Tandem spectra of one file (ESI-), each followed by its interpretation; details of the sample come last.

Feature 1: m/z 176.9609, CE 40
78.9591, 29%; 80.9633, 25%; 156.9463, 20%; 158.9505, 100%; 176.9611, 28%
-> Likely inorganic or metal-containing ion. Elutes at 18.2 min.

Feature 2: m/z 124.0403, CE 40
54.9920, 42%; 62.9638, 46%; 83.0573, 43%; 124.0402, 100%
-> Best ion formula, uncertain: C6H6NO2-. Much of the strong signal is not assigned to this ion. The spectrum may be mixed. Elutes at 18.1 min.

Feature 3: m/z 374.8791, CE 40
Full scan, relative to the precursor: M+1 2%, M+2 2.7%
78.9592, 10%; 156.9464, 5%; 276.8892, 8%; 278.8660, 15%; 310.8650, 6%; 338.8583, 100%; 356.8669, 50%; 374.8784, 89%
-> Likely inorganic or metal-containing ion. Elutes at 18.2 min.

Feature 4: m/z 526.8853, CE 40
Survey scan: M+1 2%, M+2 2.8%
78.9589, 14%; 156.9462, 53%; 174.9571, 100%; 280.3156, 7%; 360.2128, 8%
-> Likely inorganic or metal-containing ion. Elutes at 18.1 min.

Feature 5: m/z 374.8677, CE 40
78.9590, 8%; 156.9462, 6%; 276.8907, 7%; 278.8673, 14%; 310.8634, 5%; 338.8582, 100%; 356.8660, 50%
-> Likely inorganic or metal-containing ion. The spectrum may be mixed. Elutes at 18.1 min.

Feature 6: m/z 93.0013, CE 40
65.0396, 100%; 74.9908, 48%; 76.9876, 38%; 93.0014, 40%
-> Best ion formula, uncertain: C2H5O2S-. This ion alone may not settle the call. The spectrum may be mixed. Elutes at 18.1 min.

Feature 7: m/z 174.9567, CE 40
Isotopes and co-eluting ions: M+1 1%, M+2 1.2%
78.9591, 45% (O3P- metaphosphate); 156.9462, 100% (CH3O5P2- loss of H2O); 174.9569, 23% (CH5O6P2- (precursor))
-> [M-H]- of CH6O6P2, probably Medronic acid, O=P(O)(O)CP(=O)(O)O. Class: Organic phosphonic acids and derivatives. Elutes at 18.2 min.
Candidates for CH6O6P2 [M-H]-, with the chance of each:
  81% Medronic acid, O=P(O)(O)CP(=O)(O)O
  19% other

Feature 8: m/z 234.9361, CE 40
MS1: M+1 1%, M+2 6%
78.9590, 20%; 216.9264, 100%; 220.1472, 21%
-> Likely inorganic or metal-containing ion. Elutes at 18.2 min.

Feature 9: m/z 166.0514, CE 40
79.9574, 58%; 80.9650, 3% (HO3S- loss of C5H11N); 136.0531, 3%; 166.0544, 100% (C5H12NO3S- (precursor))
-> C5H12NO3S-; most likely C5H13NO3S as [M-H]-. No structure assigned. Class: Organic sulfonic acids and derivatives. Elutes at 18.2 min.
Candidates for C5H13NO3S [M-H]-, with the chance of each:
  5% 5-aminopentane-1-sulfonic acid, NCCCCCS(=O)(=O)O
  5% 2-(propylamino)ethanesulfonic acid, CCCNCCS(=O)(=O)O
  4% 2-methyl-1-(methylamino)propane-1-sulfonic acid, CNC(C(C)C)S(=O)(=O)O
  4% 3-amino-2-methylbutane-2-sulfonic acid, CC(N)C(C)(C)S(=O)(=O)O
  82% other

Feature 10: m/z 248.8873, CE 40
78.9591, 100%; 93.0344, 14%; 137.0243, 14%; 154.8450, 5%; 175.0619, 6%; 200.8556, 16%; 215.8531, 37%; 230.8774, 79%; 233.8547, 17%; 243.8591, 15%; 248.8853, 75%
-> Likely inorganic or metal-containing ion. Elutes at 18.2 min.

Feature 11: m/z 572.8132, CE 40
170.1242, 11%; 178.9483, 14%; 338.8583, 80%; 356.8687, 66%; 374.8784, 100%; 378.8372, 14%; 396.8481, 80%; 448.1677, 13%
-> Likely inorganic or metal-containing ion. The spectrum may be mixed. Elutes at 18.1 min.

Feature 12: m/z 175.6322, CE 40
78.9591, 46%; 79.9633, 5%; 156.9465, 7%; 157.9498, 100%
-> Likely inorganic or metal-containing ion. The spectrum may be mixed. Elutes at 18.2 min.

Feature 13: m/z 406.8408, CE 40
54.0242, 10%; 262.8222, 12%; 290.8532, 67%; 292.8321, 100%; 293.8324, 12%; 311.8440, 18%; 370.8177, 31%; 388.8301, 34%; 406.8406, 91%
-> Likely inorganic or metal-containing ion. Elutes at 18.2 min.

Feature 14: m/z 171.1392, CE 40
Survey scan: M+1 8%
65.0284, 3%; 96.9601, 7%; 127.0764, 9% (C7H11O2- loss of C3H8); 171.1393, 100% (C10H19O2- (precursor))
-> C10H19O2-; most likely C10H20O2 as [M-H]-. No structure assigned. Elutes at 18.1 min.

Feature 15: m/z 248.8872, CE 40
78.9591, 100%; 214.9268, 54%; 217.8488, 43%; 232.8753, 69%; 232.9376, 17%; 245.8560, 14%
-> Likely inorganic or metal-containing ion. Elutes at 18.2 min.

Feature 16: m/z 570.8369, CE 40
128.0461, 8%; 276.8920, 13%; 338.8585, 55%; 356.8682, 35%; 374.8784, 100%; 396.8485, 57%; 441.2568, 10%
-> Likely inorganic or metal-containing ion. The spectrum may be mixed. Elutes at 18.2 min.

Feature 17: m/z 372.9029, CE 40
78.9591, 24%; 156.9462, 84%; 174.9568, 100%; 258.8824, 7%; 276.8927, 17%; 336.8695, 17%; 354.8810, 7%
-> Likely inorganic or metal-containing ion. Elutes at 18.1 min.

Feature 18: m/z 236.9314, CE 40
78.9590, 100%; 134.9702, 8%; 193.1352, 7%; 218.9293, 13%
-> Likely inorganic or metal-containing ion. The spectrum may be mixed. Elutes at 18.1 min.

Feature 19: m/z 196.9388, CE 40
78.9591, 100% (O3P- metaphosphate); 196.9394, 20% (CH4NaO6P2- (precursor))
-> [M+Na-2H]- of CH6O6P2, probably Medronic acid, O=P(O)(O)CP(=O)(O)O. Class: Organic phosphonic acids and derivatives. This ion alone may not settle the call. Elutes at 18.2 min.

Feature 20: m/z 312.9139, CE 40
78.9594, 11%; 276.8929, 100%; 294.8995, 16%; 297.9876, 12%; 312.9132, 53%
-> Likely inorganic or metal-containing ion. Elutes at 18.2 min.

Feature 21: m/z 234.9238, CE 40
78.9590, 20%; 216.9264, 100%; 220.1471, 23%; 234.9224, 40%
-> Likely inorganic or metal-containing ion. The spectrum may be mixed. Elutes at 18.2 min.

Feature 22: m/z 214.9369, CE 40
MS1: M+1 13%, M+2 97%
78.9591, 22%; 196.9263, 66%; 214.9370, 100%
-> Likely inorganic or metal-containing ion. Elutes at 18.2 min.

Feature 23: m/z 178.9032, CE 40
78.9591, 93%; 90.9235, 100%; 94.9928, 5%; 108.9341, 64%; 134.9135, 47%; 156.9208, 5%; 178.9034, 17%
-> Likely inorganic or metal-containing ion. Elutes at 18.1 min.

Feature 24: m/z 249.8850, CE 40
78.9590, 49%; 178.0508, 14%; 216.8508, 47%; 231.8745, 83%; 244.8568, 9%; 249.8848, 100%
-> Likely inorganic or metal-containing ion. Elutes at 18.2 min.

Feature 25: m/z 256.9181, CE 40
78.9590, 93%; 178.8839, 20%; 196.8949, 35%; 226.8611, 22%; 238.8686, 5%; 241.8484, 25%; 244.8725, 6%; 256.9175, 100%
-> Likely inorganic or metal-containing ion. The spectrum may be mixed. Elutes at 18.1 min.

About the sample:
Instrument: Thermo Q Exactive HF-X Orbitrap
This injection: run type: pooled QC; method: negative ion data-dependent MS/MS; chromatography: HILIC; SeQuant ZIC- pHILIC (150 x 2.1mm,5um); material: Blood (serum)
Title: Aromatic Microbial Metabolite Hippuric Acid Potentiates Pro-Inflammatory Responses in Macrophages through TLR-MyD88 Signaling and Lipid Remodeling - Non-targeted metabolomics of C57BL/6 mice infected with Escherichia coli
